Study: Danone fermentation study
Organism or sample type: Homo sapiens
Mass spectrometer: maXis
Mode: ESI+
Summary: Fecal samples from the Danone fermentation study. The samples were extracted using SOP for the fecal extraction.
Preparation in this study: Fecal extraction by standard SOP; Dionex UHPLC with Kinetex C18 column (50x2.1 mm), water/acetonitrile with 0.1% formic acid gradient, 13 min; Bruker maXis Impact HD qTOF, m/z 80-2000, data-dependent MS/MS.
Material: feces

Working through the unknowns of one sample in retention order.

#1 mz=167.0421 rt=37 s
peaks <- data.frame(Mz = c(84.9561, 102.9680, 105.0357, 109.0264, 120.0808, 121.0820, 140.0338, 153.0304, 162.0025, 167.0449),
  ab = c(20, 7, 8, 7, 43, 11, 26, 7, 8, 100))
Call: Unassigned.

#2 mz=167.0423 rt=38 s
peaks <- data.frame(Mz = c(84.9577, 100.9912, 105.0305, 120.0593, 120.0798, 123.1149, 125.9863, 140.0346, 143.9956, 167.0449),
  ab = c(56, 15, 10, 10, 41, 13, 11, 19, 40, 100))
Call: Not annotated.

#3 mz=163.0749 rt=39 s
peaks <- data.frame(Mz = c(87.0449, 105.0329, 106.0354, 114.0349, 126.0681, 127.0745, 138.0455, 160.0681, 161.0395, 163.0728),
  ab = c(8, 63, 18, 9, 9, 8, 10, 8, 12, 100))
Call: Formula candidates: C10H11O2+ 0.21.
